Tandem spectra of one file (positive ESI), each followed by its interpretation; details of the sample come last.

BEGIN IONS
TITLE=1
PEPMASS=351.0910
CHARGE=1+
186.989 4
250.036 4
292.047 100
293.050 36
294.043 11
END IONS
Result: Formula candidates: C12H16N4NaO7+, score 0.09. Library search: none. tR 1487 s.

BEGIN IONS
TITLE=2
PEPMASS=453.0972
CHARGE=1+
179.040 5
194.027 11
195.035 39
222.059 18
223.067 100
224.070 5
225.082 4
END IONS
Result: Reads as siloxane background ion. tR 1842 s.

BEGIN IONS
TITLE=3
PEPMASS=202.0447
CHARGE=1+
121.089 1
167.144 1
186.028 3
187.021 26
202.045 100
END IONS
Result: Ion C10H8N3S+, likely [M+H]+ of C10H7N3S; structure open. tR 932 s.

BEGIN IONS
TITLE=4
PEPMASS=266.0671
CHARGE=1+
81.071 8 C6H9+
167.994 100 C7H6NS2+ (loss of C6H10O)
168.997 5
248.056 14 C13H14NS2+ (loss of H2O)
266.067 20 precursor
END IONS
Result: Tentatively 2-(1,3-benzothiazol-2-ylsulfanyl)cyclohexan-1-ol, OC1CCCCC1Sc1nc2ccccc2s1 or a related isomer (C13H15NOS2, [M+H]+). tR 1355 s.
Candidates for C13H15NOS2 [M+H]+, with the chance of each: 2-(1,3-benzothiazol-2-ylsulfanyl)cyclohexan-1-ol, OC1CCCCC1Sc1nc2ccccc2s1 0.46; other 0.54

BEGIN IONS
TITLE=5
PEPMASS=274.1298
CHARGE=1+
57.071 18 C4H9+
59.991 11 CH2NS+
89.043 4 C4H9S+
116.053 66 C5H10NS+
172.116 82 C9H18NS+
173.119 5
204.088 45 C9H18NS2+ (loss of C4H6O)
274.130 100 precursor
END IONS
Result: Best ion formula, uncertain: C13H24NOS2+. Another ion of the same compound would help confirm this. tR 1242 s.

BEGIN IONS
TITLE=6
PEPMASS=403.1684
118.066 7 C8H8N+
148.076 100 C9H10NO+
149.080 28
180.012 9 C8H6NO2S+
181.020 37
196.043 92 C9H10NO2S+
206.118 7 C12H16NO2+
208.043 6 C10H10NO2S+
209.051 23
210.059 53 C10H12NO2S+
223.067 16
224.074 45 C11H14NO2S+
234.113 7 C13H16NO3+
238.090 97 C12H16NO2S+
END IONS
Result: Ion C21H27N2O4S+, likely [M+H]+ of C21H26N2O4S; structure open. tR 1687 s.

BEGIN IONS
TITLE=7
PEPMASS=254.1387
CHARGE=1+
148.076 57 C9H10NO+
149.080 12
166.087 38 C9H12NO2+ (loss of C4H8O2)
167.994 8
174.038 4
176.053 15
208.025 6
236.020 100
236.129 42 C13H18NO3+ (loss of H2O)
237.023 9
237.132 4
254.139 48 precursor
END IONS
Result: Ion C13H20NO4+, likely [M+H]+ of C13H19NO4; structure open. tR 1044 s.

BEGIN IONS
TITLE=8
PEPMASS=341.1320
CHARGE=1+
95.086 5 C7H11+
107.073 7
148.076 20 C9H10NO+
152.053 13 C8H10NS+
308.098 4
326.109 100
327.112 11
341.133 36 precursor
END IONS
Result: Ion C19H21N2O2S+, likely [M+H]+ of C19H20N2O2S; structure open. tR 1440 s.

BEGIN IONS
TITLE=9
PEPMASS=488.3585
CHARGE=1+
57.071 46 C4H9+
87.045 7 C4H7O2+
89.060 100
121.065 49 C8H9O+
133.086 58
147.081 12 C10H11O+
148.076 7
165.091 40 C10H13O2+
177.113 11
209.118 12 C12H17O3+
233.191 29 C16H25O+
277.217 34
359.207 8 C18H31O7+
END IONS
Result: Tentatively CC(C)(C)CC(C)(C)c1ccc(OCCOCCOCCOCCOCCOCCO)cc1 or a related isomer (C26H46O7, [M+NH4]+). Class: Benzene and substituted derivatives. tR 1799 s.
Candidates for C26H46O7 [M+NH4]+, with the chance of each: CC(C)(C)CC(C)(C)c1ccc(OCCOCCOCCOCCOCCOCCO)cc1 0.45; other 0.55

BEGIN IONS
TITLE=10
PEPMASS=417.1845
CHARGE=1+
57.071 4 C4H9+
118.066 10 C8H8N+
148.076 6 C9H10NO+
152.053 6 C8H10NS+
165.079 4
180.012 10 C8H6NO2S+
181.020 70
196.043 100 C9H10NO2S+
197.046 4
220.134 9 C13H18NO2+
236.074 5 C12H14NO2S+
237.082 55
252.106 90 C13H18NO2S+
253.109 5
END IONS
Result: Ion C22H29N2O4S+, likely [M+H]+ of C22H28N2O4S; structure open. tR 1800 s.

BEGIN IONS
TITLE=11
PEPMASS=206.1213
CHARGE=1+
55.055 100 C4H7+
57.071 8 C4H9+
72.082 12 C4H10N+
76.022 14 C2H6NS+
86.097 6 C5H12N+
89.043 95 C4H9S+
118.069 50 C5H12NS+ (loss of C4H8O2)
128.144 33 C8H18N+ (loss of CH2O2S)
188.111 8 C9H18NOS+ (loss of H2O)
206.121 29 precursor
END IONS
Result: Ion C9H20NO2S+, likely [M+H]+ of C9H19NO2S; structure open. tR 1218 s.

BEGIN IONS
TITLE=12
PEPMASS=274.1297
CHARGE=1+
57.071 17 C4H9+
59.991 10 CH2NS+
111.045 7
116.053 64 C5H10NS+
121.102 4 C9H13+
153.055 15
172.116 81 C9H18NS+
173.119 5
204.088 41 C9H18NS2+ (loss of C4H6O)
274.130 100 precursor
END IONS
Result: Best ion formula, uncertain: C13H24NOS2+. Another ion of the same compound would help confirm this. tR 1174 s.

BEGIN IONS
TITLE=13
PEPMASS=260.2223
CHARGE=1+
70.066 7 C4H8N+
88.076 67 C4H10NO+
106.087 100 C4H12NO2+
199.170 32 C12H23O2+ (loss of C2H7NO)
END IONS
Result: [M+H]+ of C14H29NO3, probably N,N-bis(2-hydroxyethyl)decanamide, CCCCCCCCCC(=O)N(CCO)CCO. tR 1103 s.
Candidates for C14H29NO3 [M+H]+, with the chance of each: N,N-bis(2-hydroxyethyl)decanamide, CCCCCCCCCC(=O)N(CCO)CCO 0.77; other 0.23

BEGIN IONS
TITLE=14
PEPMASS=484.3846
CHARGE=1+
57.071 19 C4H9+
71.086 26 C5H11+
73.066 6 C4H9O+
85.102 26 C6H13+
89.060 100 C4H9O2+
133.086 34 C6H13O3+
177.113 7 C8H17O4+
END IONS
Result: Tentatively CCCCCCCCCCOCCOCCOCCOCCOCCOCCOCCO or a related isomer (C24H50O8, [M+NH4]+). tR 1762 s.
Candidates for C24H50O8 [M+NH4]+, with the chance of each: CCCCCCCCCCOCCOCCOCCOCCOCCOCCOCCO 0.66; other 0.34

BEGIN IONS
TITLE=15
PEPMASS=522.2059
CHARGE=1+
148.076 40 C9H10NO+
162.092 12 C10H12NO+
164.017 18 C8H6NOS+
178.033 100 C9H8NOS+
178.050 17 C9H8NO3+
191.064 22 C10H11N2S+
196.043 6 C9H10NO2S+
208.043 6 C10H10NO2S+
209.051 50
224.074 60 C11H14NO2S+
297.124 7 C17H17N2O3+
311.086 15
329.096 15
343.112 14
END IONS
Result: Best ion formula, uncertain: C28H32N3O5S+. tR 1367 s.

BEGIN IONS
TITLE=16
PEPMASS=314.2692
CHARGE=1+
70.066 8 C4H8N+
88.076 60 C4H10NO+
106.087 100 C4H12NO2+
253.217 22 C16H29O2+ (loss of C2H7NO)
END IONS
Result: Tentatively the lipid FA 14:1 amide of diethanolamine (C18H35NO3, [M+H]+). tR 1552 s.

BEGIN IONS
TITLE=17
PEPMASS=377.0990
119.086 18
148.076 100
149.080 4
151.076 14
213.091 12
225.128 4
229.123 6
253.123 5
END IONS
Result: Formula candidates: C18H21N2O3S2+, score 0.20. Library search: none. tR 1637 s.

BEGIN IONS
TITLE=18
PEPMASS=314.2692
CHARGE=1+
70.066 9 C4H8N+
88.076 61 C4H10NO+
106.087 100 C4H12NO2+
253.217 22 C16H29O2+ (loss of C2H7NO)
296.259 4 C18H34NO2+ (loss of H2O)
END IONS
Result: Tentatively the lipid FA 14:1 amide of diethanolamine (C18H35NO3, [M+H]+). tR 1588 s.

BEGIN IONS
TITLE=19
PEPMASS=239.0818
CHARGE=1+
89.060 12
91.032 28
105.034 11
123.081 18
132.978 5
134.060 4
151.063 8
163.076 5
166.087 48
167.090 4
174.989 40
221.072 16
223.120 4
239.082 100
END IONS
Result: Neutral losses: H2O to 221.072. Small ions: 89.060 C4H9O2+. No confident formula. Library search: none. tR 934 s.

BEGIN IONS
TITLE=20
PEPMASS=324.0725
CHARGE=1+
71.050 75 C4H7O+
95.050 6 C6H7O+
115.022 7 C5H7OS+
123.045 6 C7H7O2+
157.032 31 C7H9O2S+
167.994 9 C7H6NS2+
236.020 100 C11H10NOS2+ (loss of C4H8O2)
237.023 7
253.977 7
254.031 5 C11H12NO2S2+ (loss of C4H6O)
306.062 4 C15H16NO2S2+ (loss of H2O)
END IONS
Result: Best ion formula, uncertain: C15H18NO3S2+. tR 1132 s.

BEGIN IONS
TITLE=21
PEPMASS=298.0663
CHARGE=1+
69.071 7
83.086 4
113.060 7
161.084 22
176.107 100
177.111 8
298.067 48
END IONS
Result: Small ions: 69.071 C5H9+. Formula candidates: C14H17ClNO2S+, score 0.29. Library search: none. tR 1838 s.

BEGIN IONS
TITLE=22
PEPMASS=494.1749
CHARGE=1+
148.076 36 C9H10NO+
162.092 18 C10H12NO+
164.017 16 C8H6NOS+
164.071 6 C9H10NO2+
178.033 100 C9H8NOS+
178.050 16 C9H8NO3+
181.020 43
191.064 22 C10H11N2S+
196.043 59 C9H10NO2S+
297.124 14 C17H17N2O3+
311.085 14
311.138 7 C18H19N2O3+
329.096 15
343.112 19
END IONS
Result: Ion C26H28N3O5S+, likely [M+H]+ of C26H27N3O5S; structure open. tR 945 s.

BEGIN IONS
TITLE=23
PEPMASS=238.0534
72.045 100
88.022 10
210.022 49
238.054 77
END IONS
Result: Neutral losses: C2H4 to 210.022. Formula candidates: C11H12NO3S+, score 0.82. If right, neutral C11H11NO3S, [M+H]+. If C11H12NO3S+: assigned ions: 210.022 C9H8NO3S+, 88.022 C3H6NS+, 72.045 C3H6NO+. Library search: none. tR 1152 s.

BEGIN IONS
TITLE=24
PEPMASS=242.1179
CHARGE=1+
134.060 38 C8H8NO+
135.064 2
137.048 2
148.076 26 C9H10NO+ (loss of C6H6O)
149.080 2
151.063 7
152.071 9 C8H10NO2+ (loss of C7H6)
171.104 2
242.118 100 precursor
END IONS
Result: Ion C15H16NO2+, likely [M+H]+ of C15H15NO2; structure open. tR 1617 s.
Candidates for C15H15NO2 [M+H]+, with the chance of each: phenyl 4-(dimethylamino)benzoate, CN(C)c1ccc(C(=O)Oc2ccccc2)cc1 0.27; other 0.73

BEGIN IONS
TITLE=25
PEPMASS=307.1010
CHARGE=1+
148.076 10 C9H10NO+
168.021 64 C8H7ClNO+
169.025 3
182.037 6 C9H9ClNO+
250.036 10
292.047 24
293.050 3
307.101 100 precursor
END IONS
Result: Ion C16H17ClFN2O+, likely [M+H]+ of C16H16ClFN2O; structure open. tR 1484 s.

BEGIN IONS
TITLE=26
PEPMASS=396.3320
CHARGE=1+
57.071 23 C4H9+
71.086 25 C5H11+
73.066 5 C4H9O+
85.102 27 C6H13+
89.060 100 C4H9O2+
133.086 35 C6H13O3+
148.076 4
177.112 5 C8H17O4+
END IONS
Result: Tentatively 2-[2-[2-[2-(2-decoxyethoxy)ethoxy]ethoxy]ethoxy]ethanol, CCCCCCCCCCOCCOCCOCCOCCOCCO or a related isomer (C20H42O6, [M+NH4]+). tR 1778 s.
Candidates for C20H42O6 [M+NH4]+, with the chance of each: 2-[2-[2-[2-(2-decoxyethoxy)ethoxy]ethoxy]ethoxy]ethanol, CCCCCCCCCCOCCOCCOCCOCCOCCO 0.32; CCCCC(C)CCCCOCCOCCOCCOCCOCCO 0.06; CCCCCCC(C)CCOCCOCCOCCOCCOCCO 0.05; CC(C)CCCCCCCOCCOCCOCCOCCOCCO 0.04; CCCCCC(C)CCCOCCOCCOCCOCCOCCO 0.04; other 0.49

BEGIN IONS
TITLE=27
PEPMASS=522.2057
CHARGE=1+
130.160 4 C8H20N+
148.076 52 C9H10NO+
162.092 21 C10H12NO+
178.033 100 C9H8NOS+
181.020 31
191.064 15 C10H11N2S+
192.103 5 C11H14NO2+
196.043 40 C9H10NO2S+
206.082 16 C11H12NO3+
311.087 12
325.102 8
325.155 9 C19H21N2O3+
339.172 6
371.143 8
END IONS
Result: Best ion formula, uncertain: C28H32N3O5S+. tR 1419 s.

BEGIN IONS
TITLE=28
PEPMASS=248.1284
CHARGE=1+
83.050 34 C5H7O+
134.060 7 C8H8NO+
148.076 33 C9H10NO+
151.063 6
166.087 100 C9H12NO2+ (loss of C5H6O)
167.090 5
248.129 90 precursor
END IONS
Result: Ion C14H18NO3+, likely [M+H]+ of C14H17NO3; structure open. tR 1244 s.

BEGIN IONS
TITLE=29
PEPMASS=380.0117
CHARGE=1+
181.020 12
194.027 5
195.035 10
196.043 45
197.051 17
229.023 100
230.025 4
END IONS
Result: No confident formula. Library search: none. tR 1187 s.

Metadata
Source given for the study: environmental samples
Method: hydroxyl derivatization
Material: fracking fluid
Data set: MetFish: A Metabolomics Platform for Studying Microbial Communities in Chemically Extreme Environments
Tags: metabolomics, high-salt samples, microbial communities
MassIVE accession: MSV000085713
